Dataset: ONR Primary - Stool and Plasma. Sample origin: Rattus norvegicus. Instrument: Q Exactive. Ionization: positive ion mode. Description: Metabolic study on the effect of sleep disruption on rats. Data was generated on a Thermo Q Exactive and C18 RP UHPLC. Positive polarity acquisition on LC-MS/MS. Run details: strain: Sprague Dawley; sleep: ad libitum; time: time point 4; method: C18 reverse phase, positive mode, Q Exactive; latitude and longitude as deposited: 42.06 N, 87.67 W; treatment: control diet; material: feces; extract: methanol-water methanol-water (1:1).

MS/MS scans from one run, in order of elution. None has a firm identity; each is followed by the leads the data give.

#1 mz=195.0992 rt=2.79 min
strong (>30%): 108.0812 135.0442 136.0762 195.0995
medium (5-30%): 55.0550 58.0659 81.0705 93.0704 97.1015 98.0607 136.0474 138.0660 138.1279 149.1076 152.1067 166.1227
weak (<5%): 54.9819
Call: Small ions: 149.1076 C9H13N2+, 138.0660 C6H8N3O+, 136.0762 C8H10NO+, 97.1015 C7H13+, 81.0705 C6H9+. Possible markers: 136.0762 (tyrosine immonium). Formula: undetermined. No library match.

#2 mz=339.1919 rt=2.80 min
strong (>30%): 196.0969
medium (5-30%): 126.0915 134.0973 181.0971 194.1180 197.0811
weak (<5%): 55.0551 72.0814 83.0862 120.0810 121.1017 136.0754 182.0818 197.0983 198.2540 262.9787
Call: Small ions: 126.0915 C7H12NO+. Ranked ion formulas (unconfirmed): C17H27N2O5+ 0.31. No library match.

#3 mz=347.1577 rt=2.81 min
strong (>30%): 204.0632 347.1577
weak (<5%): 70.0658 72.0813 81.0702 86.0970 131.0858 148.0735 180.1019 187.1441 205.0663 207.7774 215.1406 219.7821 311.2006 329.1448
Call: Small ions: 86.0970 C5H12N+. Ranked ion formulas (unconfirmed): C16H24N2NaO5+ 0.32. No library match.

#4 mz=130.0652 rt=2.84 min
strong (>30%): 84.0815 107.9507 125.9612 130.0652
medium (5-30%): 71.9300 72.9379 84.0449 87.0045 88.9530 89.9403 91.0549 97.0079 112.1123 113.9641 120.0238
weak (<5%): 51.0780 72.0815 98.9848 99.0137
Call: Tentative composition C9H8N+. Much of the strong signal is not assigned to this ion.

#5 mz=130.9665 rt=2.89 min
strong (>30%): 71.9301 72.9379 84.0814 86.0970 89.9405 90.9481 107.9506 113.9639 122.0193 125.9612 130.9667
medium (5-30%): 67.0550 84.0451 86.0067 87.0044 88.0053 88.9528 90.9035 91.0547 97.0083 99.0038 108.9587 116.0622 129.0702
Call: Reads as iron adduct ion (FeC2H5NO2+). (p = 0.97)

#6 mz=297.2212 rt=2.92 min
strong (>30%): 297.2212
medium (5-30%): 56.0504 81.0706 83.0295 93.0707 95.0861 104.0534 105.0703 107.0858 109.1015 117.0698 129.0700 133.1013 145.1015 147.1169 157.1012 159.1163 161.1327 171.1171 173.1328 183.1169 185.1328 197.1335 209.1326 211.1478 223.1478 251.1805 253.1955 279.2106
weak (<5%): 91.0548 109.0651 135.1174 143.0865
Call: Tentative composition C21H29O+. (p = 0.77).
Annotated peaks: 297.2212: C21H29O+ (precursor); 279.2106: C21H27+; 253.1955: C19H25+; 251.1805: C19H23+; 223.1478: C17H19+; 211.1478: C16H19+; 209.1326: C16H17+; 197.1335: C15H17+; 185.1328: C14H17+; 183.1169: C14H15+; 173.1328: C13H17+; 171.1171: C13H15+; 161.1327: C12H17+; 159.1163: C12H15+; 157.1012: C12H13+; 147.1169: C11H15+; 145.1015: C11H13+; 143.0865: C11H11+; 135.1174: C10H15+; 133.1013: C10H13+; 129.0700: C10H9+; 117.0698: C9H9+; 109.1015: C8H13+; 109.0651: C7H9O+; 107.0858: C8H11+; 105.0703: C8H9+; 95.0861: C7H11+; 93.0707: C7H9+; 91.0548: C7H7+; 81.0706: C6H9+

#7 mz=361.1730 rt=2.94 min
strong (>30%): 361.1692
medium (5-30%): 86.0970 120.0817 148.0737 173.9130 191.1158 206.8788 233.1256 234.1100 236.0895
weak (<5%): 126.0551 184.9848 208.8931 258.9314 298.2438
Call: Small ions: 126.0551 C6H8NO2+, 86.0970 C5H12N+. Possible markers: 86.0970 (leucine or isoleucine immonium). Formula: undetermined. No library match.

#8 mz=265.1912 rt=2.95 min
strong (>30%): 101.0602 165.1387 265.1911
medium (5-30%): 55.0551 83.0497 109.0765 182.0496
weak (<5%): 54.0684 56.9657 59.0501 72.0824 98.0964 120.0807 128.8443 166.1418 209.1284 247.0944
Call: Tentative composition C15H25N2O2+. (p = 0.63).
Annotated peaks: 265.1911: C15H25N2O2+ (precursor); 209.1284: C11H17N2O2+; 165.1387: C10H17N2+; 120.0807: C8H10N+; 109.0765: C6H9N2+; 101.0602: C5H9O2+; 98.0964: C6H12N+; 83.0497: C5H7O+; 59.0501: C3H7O+; 55.0551: C4H7+

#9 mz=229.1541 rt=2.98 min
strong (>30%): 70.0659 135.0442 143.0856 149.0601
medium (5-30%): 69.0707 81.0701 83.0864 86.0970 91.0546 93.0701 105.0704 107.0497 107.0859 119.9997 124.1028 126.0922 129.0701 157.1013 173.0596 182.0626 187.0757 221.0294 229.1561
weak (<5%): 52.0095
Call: C11H21N2O3+; most likely C11H20N2O3 as [M+H]+. No structure assigned.

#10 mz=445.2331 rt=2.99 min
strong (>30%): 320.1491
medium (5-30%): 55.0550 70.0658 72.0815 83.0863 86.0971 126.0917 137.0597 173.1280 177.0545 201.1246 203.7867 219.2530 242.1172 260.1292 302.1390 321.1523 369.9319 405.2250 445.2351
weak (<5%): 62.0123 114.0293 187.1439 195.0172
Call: Small ions: 126.0917 C7H12NO+, 86.0971 C5H12N+. Possible markers: 86.0971 (leucine or isoleucine immonium). Ranked ion formulas (unconfirmed): C24H33N2O6+ 0.43. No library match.

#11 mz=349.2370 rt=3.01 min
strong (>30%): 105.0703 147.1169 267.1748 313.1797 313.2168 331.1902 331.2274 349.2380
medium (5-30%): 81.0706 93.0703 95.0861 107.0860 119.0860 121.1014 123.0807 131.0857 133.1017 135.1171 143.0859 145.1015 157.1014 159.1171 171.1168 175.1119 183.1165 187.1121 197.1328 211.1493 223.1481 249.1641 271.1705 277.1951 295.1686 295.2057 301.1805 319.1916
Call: C21H33O4+; most likely C21H32O4 as [M+H]+. No structure assigned. (p = 0.72).
Annotated peaks: 349.2380: C21H33O4+ (precursor); 331.2274: C21H31O3+; 319.1916: C19H27O4+; 313.2168: C21H29O2+; 301.1805: C19H25O3+; 295.2057: C21H27O+; 277.1951: C21H25+; 271.1705: C18H23O2+; 267.1748: C19H23O+; 249.1641: C19H21+; 187.1121: C13H15O+; 183.1165: C14H15+; 175.1119: C12H15O+; 171.1168: C13H15+; 159.1171: C12H15+; 157.1014: C12H13+; 147.1169: C11H15+; 145.1015: C11H13+; 143.0859: C11H11+; 135.1171: C10H15+; 133.1017: C10H13+; 131.0857: C10H11+; 123.0807: C8H11O+; 121.1014: C9H13+; 119.0860: C9H11+; 107.0860: C8H11+; 105.0703: C8H9+; 95.0861: C7H11+; 93.0703: C7H9+; 81.0706: C6H9+
Chance of each structure: Alfadolone, CC12CC(=O)C3C(CCC4CC(O)CCC43C)C1CCC2C(=O)CO as [M+H]+: 0.32; CC12CCC(O)CC1CCC1C2C(O)CC2(C)C1CCC2(O)C(=O)CO as [M+H-H2O]+: 0.13; CC(=O)C1(O)CCC2C3CCC4CC(O)CCC4(C)C3C(=O)CC21C as [M+H]+: 0.10; CC(=O)C1CCC2C3CCC4CC(O)C(O)CC4(C)C3C(=O)CC12C as [M+H]+: 0.07; CC(=O)C1(O)CCC2C3CC(=O)C4CC(O)CCC4(C)C3CCC21C as [M+H]+: 0.04; other: 0.34

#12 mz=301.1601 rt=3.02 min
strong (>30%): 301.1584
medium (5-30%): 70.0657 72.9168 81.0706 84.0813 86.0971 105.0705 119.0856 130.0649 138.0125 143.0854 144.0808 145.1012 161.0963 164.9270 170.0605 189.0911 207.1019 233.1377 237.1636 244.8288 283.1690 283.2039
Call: Small ions: 145.1012 C11H13+, 143.0854 C11H11+, 119.0856 C9H11+, 105.0705 C8H9+, 86.0971 C5H12N+, 84.0813 C5H10N+, 70.0657 C4H8N+. Possible markers: 86.0971 (leucine or isoleucine immonium), 84.0813 (lysine or pipecolate immonium), 70.0657 (proline immonium). Formula: undetermined. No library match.

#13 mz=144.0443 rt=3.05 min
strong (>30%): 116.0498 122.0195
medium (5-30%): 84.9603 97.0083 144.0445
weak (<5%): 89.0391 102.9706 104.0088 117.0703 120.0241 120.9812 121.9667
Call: Tentative composition C9H6NO+. A better scan would help confirm this. Much of the strong signal is not assigned to this ion.

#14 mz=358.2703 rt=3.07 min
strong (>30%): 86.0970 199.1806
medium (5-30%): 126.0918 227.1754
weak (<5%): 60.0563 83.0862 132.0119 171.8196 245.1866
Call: C18H36N3O4+; most likely C18H35N3O4 as [M+H]+. No structure assigned. (p = 0.98).
Annotated peaks: 245.1866: C12H25N2O3+; 227.1754: C12H23N2O2+; 199.1806: C11H23N2O+; 126.0918: C7H12NO+; 86.0970: C5H12N+
Chance of each structure for C18H35N3O4 [M+H]+: Leu-leu-leu, CC(C)CC(N)C(=O)NC(CC(C)C)C(=O)NC(CC(C)C)C(=O)O: 0.15; Ile-Ile-Ile, CCC(C)C(N)C(=O)NC(C(=O)NC(C(=O)O)C(C)CC)C(C)CC: 0.04; other: 0.81

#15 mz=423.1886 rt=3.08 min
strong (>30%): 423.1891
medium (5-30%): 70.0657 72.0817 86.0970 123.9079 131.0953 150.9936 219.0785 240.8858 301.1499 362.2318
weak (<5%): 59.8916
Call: Tentative composition C22H28N2NaO5+. This ion alone may not settle the call.

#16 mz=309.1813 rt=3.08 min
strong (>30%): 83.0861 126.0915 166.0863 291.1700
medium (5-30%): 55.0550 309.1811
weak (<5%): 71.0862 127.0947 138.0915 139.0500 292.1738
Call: Tentative composition C19H26NaO2+. This ion alone may not settle the call. Much of the strong signal is not assigned to this ion.
